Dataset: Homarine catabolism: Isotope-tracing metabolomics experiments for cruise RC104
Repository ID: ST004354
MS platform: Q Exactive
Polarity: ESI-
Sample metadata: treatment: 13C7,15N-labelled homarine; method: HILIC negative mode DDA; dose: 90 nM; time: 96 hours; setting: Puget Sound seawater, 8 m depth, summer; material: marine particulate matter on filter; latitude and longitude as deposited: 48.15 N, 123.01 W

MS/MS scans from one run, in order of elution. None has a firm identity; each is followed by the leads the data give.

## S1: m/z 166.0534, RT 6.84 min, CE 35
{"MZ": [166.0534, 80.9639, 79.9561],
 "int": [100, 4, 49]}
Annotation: Reads as inorganic or metal-containing ion. This scan alone may not settle the call. Estimated probability 0.76.

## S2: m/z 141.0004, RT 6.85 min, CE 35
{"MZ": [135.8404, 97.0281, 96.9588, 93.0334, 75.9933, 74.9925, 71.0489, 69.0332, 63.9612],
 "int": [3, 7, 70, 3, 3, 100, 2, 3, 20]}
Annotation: Tentative composition C6H5O2S-. This scan alone may not settle the call. Some main peaks are unassigned, so the spectrum may be mixed. The spectrum may be mixed.

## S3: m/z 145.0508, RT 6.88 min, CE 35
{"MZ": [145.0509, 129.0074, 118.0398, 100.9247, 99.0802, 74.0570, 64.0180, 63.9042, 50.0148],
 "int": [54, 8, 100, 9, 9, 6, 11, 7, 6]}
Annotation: Ion formula C7H5N4-; adduct and structure open. This scan alone may not settle the call.

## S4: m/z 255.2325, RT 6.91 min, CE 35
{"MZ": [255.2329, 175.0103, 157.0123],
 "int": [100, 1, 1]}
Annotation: Tentative composition C16H31O2-.

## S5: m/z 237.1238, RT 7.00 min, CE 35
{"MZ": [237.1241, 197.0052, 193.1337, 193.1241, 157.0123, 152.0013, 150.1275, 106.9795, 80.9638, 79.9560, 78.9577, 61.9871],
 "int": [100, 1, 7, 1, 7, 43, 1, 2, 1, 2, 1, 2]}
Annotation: Tentative composition C12H17N2O3-. This scan alone may not settle the call.

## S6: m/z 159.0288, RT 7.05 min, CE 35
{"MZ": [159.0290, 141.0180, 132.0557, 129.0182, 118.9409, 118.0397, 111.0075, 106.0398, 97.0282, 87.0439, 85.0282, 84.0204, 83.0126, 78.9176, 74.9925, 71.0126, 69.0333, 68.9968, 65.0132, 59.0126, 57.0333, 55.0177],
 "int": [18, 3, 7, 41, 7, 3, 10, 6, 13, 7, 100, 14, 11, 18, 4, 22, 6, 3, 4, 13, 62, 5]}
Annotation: Tentative composition C6H7O5-. This scan alone may not settle the call.

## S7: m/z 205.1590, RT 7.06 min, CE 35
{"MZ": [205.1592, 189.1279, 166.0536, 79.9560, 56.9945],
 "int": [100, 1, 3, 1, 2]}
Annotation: Tentative composition C14H21O-. This scan alone may not settle the call.

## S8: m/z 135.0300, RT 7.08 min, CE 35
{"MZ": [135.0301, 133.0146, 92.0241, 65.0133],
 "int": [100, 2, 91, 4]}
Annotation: Ion formula C4H7O5-; adduct and structure open. This ion alone may not settle the call.

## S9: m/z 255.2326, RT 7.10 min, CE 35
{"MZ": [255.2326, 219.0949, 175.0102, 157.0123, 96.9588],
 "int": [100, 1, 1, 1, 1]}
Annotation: Tentative composition C16H31O2-.

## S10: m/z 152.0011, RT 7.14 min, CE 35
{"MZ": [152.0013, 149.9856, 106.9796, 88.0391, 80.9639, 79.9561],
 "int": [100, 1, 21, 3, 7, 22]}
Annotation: Tentative composition C3H6NO4S-. This scan alone may not settle the call.

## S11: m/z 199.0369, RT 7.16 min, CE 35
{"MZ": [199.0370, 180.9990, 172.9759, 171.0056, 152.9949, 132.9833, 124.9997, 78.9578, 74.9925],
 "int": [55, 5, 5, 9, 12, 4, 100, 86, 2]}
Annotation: Tentative composition C5H12O6P-. The call may need more than this one scan.

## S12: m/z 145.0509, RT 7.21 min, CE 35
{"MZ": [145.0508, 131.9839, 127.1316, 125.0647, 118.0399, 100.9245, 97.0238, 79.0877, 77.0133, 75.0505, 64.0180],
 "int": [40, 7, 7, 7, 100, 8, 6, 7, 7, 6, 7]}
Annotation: Tentative composition C7H5N4-. This scan alone may not settle the call.

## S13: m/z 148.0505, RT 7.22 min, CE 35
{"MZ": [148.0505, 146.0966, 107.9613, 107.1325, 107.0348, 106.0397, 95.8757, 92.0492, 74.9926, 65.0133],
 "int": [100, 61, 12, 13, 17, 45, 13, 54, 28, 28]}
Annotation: Precursor loses C2H2O to 106.0397. Small ions: 107.0348 C3H7O4-.

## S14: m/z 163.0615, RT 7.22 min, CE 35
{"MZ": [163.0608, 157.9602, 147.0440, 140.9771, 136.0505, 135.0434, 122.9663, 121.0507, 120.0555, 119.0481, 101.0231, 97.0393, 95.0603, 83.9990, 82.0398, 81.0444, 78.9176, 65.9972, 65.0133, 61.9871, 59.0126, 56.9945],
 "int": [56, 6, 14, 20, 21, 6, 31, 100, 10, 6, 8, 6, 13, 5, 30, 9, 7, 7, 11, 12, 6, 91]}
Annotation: Precursor loses HCN to 136.0505, C2H2O to 121.0507.

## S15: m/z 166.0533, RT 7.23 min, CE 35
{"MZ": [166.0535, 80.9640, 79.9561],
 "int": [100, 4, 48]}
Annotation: Reads as inorganic or metal-containing ion. This scan alone may not settle the call. Estimated probability 0.78.

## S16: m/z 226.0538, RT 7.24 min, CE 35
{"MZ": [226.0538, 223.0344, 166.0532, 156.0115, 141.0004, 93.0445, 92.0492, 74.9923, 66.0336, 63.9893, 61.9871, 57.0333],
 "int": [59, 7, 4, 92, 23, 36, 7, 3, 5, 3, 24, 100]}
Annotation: Tentative composition C10H12NO3S-. The call may need more than this one scan.

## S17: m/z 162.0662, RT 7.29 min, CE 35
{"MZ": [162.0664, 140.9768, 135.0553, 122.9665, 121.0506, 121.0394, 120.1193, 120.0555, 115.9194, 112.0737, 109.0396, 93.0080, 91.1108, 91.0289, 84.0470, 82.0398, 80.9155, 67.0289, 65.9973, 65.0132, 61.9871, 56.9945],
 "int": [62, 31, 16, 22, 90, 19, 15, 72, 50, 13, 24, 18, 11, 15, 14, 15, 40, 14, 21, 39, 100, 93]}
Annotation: Precursor loses HCN to 135.0553, C2H2O to 120.0555.

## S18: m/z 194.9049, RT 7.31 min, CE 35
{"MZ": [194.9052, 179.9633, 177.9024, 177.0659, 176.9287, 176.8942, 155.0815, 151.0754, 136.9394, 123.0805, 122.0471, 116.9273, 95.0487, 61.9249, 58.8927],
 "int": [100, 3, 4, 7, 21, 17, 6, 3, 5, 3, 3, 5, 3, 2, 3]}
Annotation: Reads as inorganic or metal-containing ion. Estimated probability 0.80.

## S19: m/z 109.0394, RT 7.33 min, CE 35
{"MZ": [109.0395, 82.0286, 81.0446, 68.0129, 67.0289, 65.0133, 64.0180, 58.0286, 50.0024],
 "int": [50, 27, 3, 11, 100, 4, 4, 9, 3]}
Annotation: Precursor loses HCN to 82.0286, C2H2O to 67.0289.

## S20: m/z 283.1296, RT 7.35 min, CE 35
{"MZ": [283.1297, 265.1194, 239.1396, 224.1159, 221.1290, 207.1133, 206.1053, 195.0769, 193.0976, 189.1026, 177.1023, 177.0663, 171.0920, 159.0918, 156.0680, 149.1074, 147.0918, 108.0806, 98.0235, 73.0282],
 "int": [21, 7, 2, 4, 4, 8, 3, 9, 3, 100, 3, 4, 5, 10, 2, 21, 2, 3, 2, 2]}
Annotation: Tentative composition C13H19N2O5-. This ion alone may not settle the call. Estimated probability 0.89.
Annotated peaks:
- m/z 189.1026 C11H13N2O- loss of C2H6O4
- m/z 195.0769 C9H11N2O3- loss of C4H8O2
- m/z 207.1133 C11H15N2O2- loss of C2H4O3
- m/z 265.1194 C13H17N2O4- loss of H2O
- m/z 283.1297 C13H19N2O5- precursor

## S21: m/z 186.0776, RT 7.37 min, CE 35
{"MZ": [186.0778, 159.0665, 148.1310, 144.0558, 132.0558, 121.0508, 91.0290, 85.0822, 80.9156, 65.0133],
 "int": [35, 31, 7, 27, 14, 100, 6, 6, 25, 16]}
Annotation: Ion formula C9H8N5-; adduct and structure open. This scan alone may not settle the call.

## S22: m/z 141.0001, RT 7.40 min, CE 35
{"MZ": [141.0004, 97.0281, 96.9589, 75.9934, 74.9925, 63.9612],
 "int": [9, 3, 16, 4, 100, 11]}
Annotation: Reads as inorganic or metal-containing ion. This scan alone may not settle the call. Estimated probability 0.78. The spectrum may be mixed.
